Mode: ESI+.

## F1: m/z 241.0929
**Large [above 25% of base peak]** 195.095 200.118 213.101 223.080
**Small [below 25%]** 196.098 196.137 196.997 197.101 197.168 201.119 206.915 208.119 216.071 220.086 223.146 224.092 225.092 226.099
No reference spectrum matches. Formula: undetermined. Precursor loses H2O to 223.080, CO2 to 197.101. It comes off at 0.8 min.

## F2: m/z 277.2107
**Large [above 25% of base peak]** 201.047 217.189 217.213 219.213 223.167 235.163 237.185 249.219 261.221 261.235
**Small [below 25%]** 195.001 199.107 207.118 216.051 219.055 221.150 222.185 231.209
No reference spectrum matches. Formula: undetermined. Precursor loses C3H6 to 235.163, C2H4O2 to 217.189. It comes off at 0.9 min.

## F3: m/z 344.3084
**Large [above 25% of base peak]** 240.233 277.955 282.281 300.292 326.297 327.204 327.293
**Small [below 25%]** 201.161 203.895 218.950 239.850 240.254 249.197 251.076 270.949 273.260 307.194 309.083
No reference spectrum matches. Formula: undetermined. Precursor loses H2O to 326.297. It comes off at 1.0 min.

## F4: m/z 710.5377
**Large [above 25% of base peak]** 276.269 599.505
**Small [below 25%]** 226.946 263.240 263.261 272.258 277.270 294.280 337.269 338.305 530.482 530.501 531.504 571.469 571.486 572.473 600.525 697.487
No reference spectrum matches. Formula candidates: C37H77NO9P+ (score 0.08, explains 90%). It comes off at 1.7 min.

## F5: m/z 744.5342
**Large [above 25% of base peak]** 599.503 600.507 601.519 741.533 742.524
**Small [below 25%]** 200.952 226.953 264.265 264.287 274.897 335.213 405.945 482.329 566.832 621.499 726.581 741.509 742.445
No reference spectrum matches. Formula candidates: C40H74NO11+ (score 0.14, explains 60%). It comes off at 2.2 min.

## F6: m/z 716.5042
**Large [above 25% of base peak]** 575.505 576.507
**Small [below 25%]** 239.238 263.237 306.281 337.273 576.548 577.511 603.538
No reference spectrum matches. Formula candidates: C42H71NO6P+ (score 0.09, explains 97%). It comes off at 2.3 min.

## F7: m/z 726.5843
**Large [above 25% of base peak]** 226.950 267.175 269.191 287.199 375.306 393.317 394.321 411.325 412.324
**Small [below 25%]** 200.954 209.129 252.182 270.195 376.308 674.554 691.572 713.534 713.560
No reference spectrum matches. Formula candidates: C42H81NO6P+ (score 0.56, explains 83%). Top candidate: [M+H]+ of C42H80NO6P. Assuming C42H81NO6P+: fragment formulas: 674.554 C38H77NO6P+, 412.324 C20H47NO5P+, 411.325 C21H48O5P+, 287.199 C19H27O2+, 269.191 C19H25O+, 209.129 C9H22O3P+. It comes off at 3.4 min.

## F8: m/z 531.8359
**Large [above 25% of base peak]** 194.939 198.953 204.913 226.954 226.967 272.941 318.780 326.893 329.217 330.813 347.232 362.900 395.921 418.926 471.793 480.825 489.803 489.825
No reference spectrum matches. Formula: undetermined. Precursor loses C2H2O to 489.825. It comes off at 6.8 min.
